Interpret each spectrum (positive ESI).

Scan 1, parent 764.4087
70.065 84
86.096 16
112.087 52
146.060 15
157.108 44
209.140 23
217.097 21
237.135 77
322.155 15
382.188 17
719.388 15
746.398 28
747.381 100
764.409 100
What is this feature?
Fragments with one fitting formula: 157.108 C6H13N4O+, 112.087 C5H10N3+, 86.096 C5H12N+, 70.065 C4H8N+. No confident formula. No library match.

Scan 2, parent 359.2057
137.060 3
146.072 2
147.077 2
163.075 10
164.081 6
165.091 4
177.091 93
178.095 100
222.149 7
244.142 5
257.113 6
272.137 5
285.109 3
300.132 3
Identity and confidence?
Best ion formula, uncertain: C21H28NO4+. The selected precursor is its M+1 isotope peak. (p = 0.75).

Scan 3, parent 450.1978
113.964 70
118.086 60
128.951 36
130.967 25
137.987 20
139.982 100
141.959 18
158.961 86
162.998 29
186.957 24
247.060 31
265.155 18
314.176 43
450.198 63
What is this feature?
Ion formula C19H32NO11+; adduct and structure open. A better scan would help confirm this. Much of the strong signal is not assigned to this ion.

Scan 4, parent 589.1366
440.087 49 C24H14N3O6+
441.098 6
464.089 83
526.106 12
543.129 58 C31H19N4O6+ (loss of CH2O2)
544.117 16
553.108 6
554.097 9
559.123 10 C31H19N4O7+ (loss of CH2O)
561.137 15
571.126 76
572.120 33
573.117 30 C32H19N3O8+•
589.136 100 C32H21N4O8+ precursor
Best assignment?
Ion C32H21N4O8+, likely [M+H]+ of C32H20N4O8; structure open. (p = 0.70).

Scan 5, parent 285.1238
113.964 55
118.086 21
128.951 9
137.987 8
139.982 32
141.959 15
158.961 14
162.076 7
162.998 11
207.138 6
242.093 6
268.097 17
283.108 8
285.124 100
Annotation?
Best ion formula, uncertain: C16H17N2O3+. A better scan would help confirm this.

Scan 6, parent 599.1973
107.049 100 C7H7O+ hydroxybenzyl
235.060 14 C12H11O5+
247.060 12 C13H11O5+
259.060 19 C14H11O5+
277.071 12 C14H13O6+
301.071 19 C16H13O6+
329.102 15 C18H17O6+
353.101 28
365.101 20
383.112 13
395.112 28
407.112 16
419.112 24 C24H19O7+
431.116 16 C18H23O12+
What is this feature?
[M+H]+ of C27H34O15, probably Phloretin + C-Hex, C-Hex, O=C(CCc1ccc(O)cc1)c1c(O)c(C2OC(CO)C(O)C(O)C2O)c(O)c(C2OC(CO)C(O)C(O)C2O)c1O. (p = 0.73).
Structure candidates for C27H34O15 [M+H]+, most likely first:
  Phloretin + C-Hex, C-Hex, O=C(CCc1ccc(O)cc1)c1c(O)c(C2OC(CO)C(O)C(O)C2O)c(O)c(C2OC(CO)C(O)C(O)C2O)c1O 0.73
  O=C(CCc1cc(C2OC(CO)C(O)C(O)C2O)c(O)c(C2OC(CO)C(O)C(O)C2O)c1)c1c(O)cc(O)cc1O 0.04
  none of these 0.23

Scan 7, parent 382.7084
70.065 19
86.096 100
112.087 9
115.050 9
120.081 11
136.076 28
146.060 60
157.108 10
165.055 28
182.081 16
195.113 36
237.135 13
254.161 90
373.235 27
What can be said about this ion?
Fragments with one fitting formula: 157.108 C6H13N4O+, 136.076 C8H10NO+, 120.081 C8H10N+, 115.050 C4H7N2O2+, 112.087 C5H10N3+, 86.096 C5H12N+, 70.065 C4H8N+. No confident formula. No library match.

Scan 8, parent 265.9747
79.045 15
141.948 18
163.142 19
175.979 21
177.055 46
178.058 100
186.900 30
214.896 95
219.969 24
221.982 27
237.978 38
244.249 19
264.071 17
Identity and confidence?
Reads as inorganic or metal-containing ion. (p = 0.80).

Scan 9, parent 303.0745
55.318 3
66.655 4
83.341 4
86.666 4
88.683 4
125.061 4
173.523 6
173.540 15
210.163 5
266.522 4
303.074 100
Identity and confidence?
Ion formula C16H12N2NaO3+; adduct and structure open. Another ion of the same compound would help confirm this.

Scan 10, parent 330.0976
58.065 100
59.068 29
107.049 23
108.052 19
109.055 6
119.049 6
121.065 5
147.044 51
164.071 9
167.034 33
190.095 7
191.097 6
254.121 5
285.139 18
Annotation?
Ranked ion formulas (unconfirmed): C17H16NO6+ (score 0.85, explains 56%). The first would be C17H15NO6 as [M+H]+. Under C17H16NO6+: main product ions: 167.034 C8H7O4+, 164.071 C9H10NO2+, 147.044 C9H7O2+, 121.065 C8H9O+, 119.049 C8H7O+, 107.049 C7H7O+, 58.065 C3H8N+. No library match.

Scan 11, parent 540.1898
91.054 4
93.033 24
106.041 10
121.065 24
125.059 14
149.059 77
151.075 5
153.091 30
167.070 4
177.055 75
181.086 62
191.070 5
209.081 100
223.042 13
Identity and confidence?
Fragments with one fitting formula: 153.091 C9H13O2+, 125.059 C7H9O2+, 121.065 C8H9O+, 93.033 C6H5O+. Ranked ion formulas (unconfirmed): C25H34NO10S+ (score 0.19, explains 100%). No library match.

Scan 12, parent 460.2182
113.964 28
118.086 24 C5H12NO2+
128.951 14
130.966 10
137.987 10
139.982 39 CH2NO7+
158.961 36
162.998 14
165.091 14 C10H13O2+
234.149 65 C14H20NO2+
235.152 10
263.128 20 C15H19O4+
314.176 18
460.218 100 C21H34NO10+ precursor
Best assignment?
Best ion formula, uncertain: C21H34NO10+. (p = 0.53).

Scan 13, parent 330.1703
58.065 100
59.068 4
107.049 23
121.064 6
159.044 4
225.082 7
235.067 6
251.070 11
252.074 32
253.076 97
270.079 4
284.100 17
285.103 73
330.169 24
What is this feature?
Ion C19H24NO4+, likely [M]+ of C19H24NO4; structure open. Much of the strong signal is not assigned to this ion.

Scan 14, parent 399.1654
57.033 4
69.033 7 C4H5O+
81.033 4
85.028 19 C4H5O2+
97.028 6 C5H5O2+
103.054 11 C8H7+
109.028 4
127.039 4 C6H7O3+
131.049 100 C9H7O+
148.052 12 C9H8O2+•
161.059 4
163.075 20 C10H11O2+
319.932 3
347.930 3
Which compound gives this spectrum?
Tentatively COc1cc(C=CCO)ccc1OC(CO)COC1OC(CO)C(O)C(O)C1O or a related isomer (C19H28O10, [M+H-H2O]+). (p = 0.50).
Structure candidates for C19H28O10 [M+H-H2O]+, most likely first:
  COc1cc(C=CCO)ccc1OC(CO)COC1OC(CO)C(O)C(O)C1O 0.14
  COc1cc(C=CCOC(CO)COC2OC(CO)C(O)C(O)C2O)ccc1O 0.04
  none of these 0.82

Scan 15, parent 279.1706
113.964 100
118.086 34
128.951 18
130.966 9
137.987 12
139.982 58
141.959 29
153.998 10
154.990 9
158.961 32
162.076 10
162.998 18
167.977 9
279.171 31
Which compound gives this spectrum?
Fragments with one fitting formula: 118.086 C5H12NO2+. No confident formula. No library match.

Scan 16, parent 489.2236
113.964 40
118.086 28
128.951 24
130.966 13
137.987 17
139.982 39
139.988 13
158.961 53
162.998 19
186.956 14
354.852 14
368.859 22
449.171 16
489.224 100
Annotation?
Best ion formula, uncertain: C25H33N2O8+. A better scan would help confirm this. Much of the strong signal is not assigned to this ion.

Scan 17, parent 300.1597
58.065 92 C3H8N+ dimethyliminium
89.059 5
107.049 100 C7H7O+ hydroxybenzyl
121.064 9 C8H9O+
123.044 10 C7H7O2+
143.049 21 C10H7O+
145.064 11 C10H9O+
161.059 21 C10H9O2+
163.075 5 C10H11O2+
209.096 4 C15H13O+ (loss of C3H9NO2)
237.090 6 C16H13O2+ (loss of C2H9NO)
255.101 38 C16H15O3+ (loss of C2H7N)
257.117 6 C16H17O3+ (loss of C2H5N)
300.160 60 C18H22NO3+ precursor
Annotation?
[M]+ of C18H22NO3, probably C[N+]1(C)CCc2cc(O)c(O)cc2C1Cc1ccc(O)cc1. (p = 0.74).
Structure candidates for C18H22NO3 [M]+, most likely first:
  C[N+]1(C)CCc2cc(O)c(O)cc2C1Cc1ccc(O)cc1 0.74
  none of these 0.26

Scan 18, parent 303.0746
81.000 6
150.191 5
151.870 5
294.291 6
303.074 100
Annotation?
Ion formula C16H12N2NaO3+; adduct and structure open. Another ion of the same compound would help confirm this.

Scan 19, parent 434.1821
69.033 3
85.028 8 C4H5O2+
97.028 3
107.049 46 C7H7O+
123.044 9 C7H7O2+
127.039 3
143.049 12 C10H7O+
145.065 7 C10H9O+
161.060 13 C10H9O2+
164.071 7 C9H10NO2+
237.091 3
255.102 75 C16H15O3+
272.128 100 C16H18NO3+
434.180 15 C22H28NO8+ precursor
What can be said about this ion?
Tentatively OCC1OC(Oc2ccc(CC3NCCc4cc(O)c(O)cc43)cc2)C(O)C(O)C1O or a related isomer (C22H27NO8, [M+H]+). (p = 0.53).
Structure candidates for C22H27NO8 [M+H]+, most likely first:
  OCC1OC(Oc2ccc(CC3NCCc4cc(O)c(O)cc43)cc2)C(O)C(O)C1O 0.53
  none of these 0.47

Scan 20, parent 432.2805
60.493 14
89.059 100 C4H9O2+
97.560 11
107.925 13
133.086 47 C6H13O3+
173.529 87
Best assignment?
Ion formula C18H42NO10+; adduct and structure open. A better scan would help confirm this. (p = 0.96).

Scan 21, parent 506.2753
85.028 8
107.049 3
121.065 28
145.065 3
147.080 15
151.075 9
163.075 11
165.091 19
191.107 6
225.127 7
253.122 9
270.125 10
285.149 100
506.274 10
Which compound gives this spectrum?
Ranked ion formulas (unconfirmed): C27H40NO8+ (score 0.86, explains 100%). Under C27H40NO8+: fragments: 285.149 C18H21O3+, 253.122 C17H17O2+, 225.127 C16H17O+, 191.107 C12H15O2+, 165.091 C10H13O2+, 163.075 C10H11O2+, 151.075 C9H11O2+, 147.080 C10H11O+, 121.065 C8H9O+, 85.028 C4H5O2+. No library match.

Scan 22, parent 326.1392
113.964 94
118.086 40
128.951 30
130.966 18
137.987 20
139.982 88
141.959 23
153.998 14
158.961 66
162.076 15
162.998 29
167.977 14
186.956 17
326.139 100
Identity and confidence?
Ion formula C19H20NO4+; adduct and structure open. A better scan would help confirm this. Much of the strong signal is not assigned to this ion.

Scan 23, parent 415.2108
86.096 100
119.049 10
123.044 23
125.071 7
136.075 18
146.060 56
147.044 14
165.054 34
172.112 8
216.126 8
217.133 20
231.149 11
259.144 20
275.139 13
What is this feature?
Fragments with one fitting formula: 172.112 C12H14N+, 136.075 C8H10NO+, 125.071 C6H9N2O+, 123.044 C7H7O2+, 86.096 C5H12N+. No confident formula. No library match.

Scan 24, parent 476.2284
58.065 12 C3H8N+
102.966 12
107.049 20 C7H7O+
269.118 28
314.175 85 C19H24NO3+
476.228 100 C25H34NO8+ precursor
Annotation?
Best ion formula, uncertain: C25H34NO8+. (p = 0.88).
Structure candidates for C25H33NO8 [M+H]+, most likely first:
  COc1ccc(C)c2c1OC1C(OC(=O)C(C)OC(=O)C(C)O)=CCC3(O)C(C)N(C)CCC213 0.07
  COc1ccc(CCN(C)C)c2c1OC(c1ccc(OC3OC(CO)C(O)C(O)C3O)cc1)C2 (in silico) 0.04
  none of these 0.89

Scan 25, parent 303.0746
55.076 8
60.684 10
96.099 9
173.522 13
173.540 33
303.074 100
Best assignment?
Ion formula C16H12N2NaO3+; adduct and structure open. Another ion of the same compound would help confirm this.

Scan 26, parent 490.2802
75.044 17 C3H7O2+
121.065 24 C8H9O+
147.080 15 C10H11O+
151.075 8 C9H11O2+
163.075 9 C10H11O2+
165.091 17 C10H13O2+
192.102 7 C11H14NO2+
221.081 45 C12H13O4+
222.084 42
253.122 10 C17H17O2+
270.125 10
285.149 100 C18H21O3+
337.147 7
344.222 8 C21H30NO3+
Best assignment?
Best ion formula, uncertain: C27H40NO7+. (p = 0.51).

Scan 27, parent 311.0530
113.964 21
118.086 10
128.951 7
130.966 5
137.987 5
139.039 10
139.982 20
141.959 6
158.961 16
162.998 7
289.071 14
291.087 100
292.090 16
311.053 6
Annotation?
Ion formula C15H12NaO6+; adduct and structure open. Another ion of the same compound would help confirm this. Much of the strong signal is not assigned to this ion.

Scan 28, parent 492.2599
58.065 15 C3H8N+
85.028 11 C4H5O2+
121.065 32 C8H9O+
147.080 19 C10H11O+
151.075 11 C9H11O2+
163.075 14 C10H11O2+
165.091 25 C10H13O2+
191.107 7 C12H15O2+
225.127 8 C16H17O+
253.122 11 C17H17O2+
270.125 10 C17H18O3+•
285.149 100 C18H21O3+
330.206 6 C20H28NO3+
492.259 16 C26H38NO8+ precursor
Best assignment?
Ion C26H38NO8+, likely [M+H]+ of C26H37NO8; structure open. (p = 0.90).
Structure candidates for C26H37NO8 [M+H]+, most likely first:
  COc1cc(CCc2ccc(OC3OC(CO)C(O)C(O)C3O)cc2)c(CCN(C)C)cc1OC (in silico) 0.17
  COc1ccc(CCN(C)C)c(CCc2ccc(OC3OC(CO)C(O)C(O)C3O)cc2)c1OC (in silico) 0.04
  none of these 0.79

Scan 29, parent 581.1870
107.049 100 C7H7O+
247.060 13 C13H11O5+
259.060 24 C14H11O5+
299.091 11 C17H15O5+
301.071 23 C16H13O6+
329.103 11
353.102 45 C20H17O6+
365.102 27
383.112 14 C21H19O7+
395.113 32
407.113 21
419.113 37 C24H19O7+
431.118 23 C18H23O12+
461.123 18 C26H21O8+
Identity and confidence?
Ion formula C27H33O14+; adduct and structure open. (p = 1.00).
Structure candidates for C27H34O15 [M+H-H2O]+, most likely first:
  Phloretin + C-Hex, C-Hex, O=C(CCc1ccc(O)cc1)c1c(O)c(C2OC(CO)C(O)C(O)C2O)c(O)c(C2OC(CO)C(O)C(O)C2O)c1O 0.30
  none of these 0.70
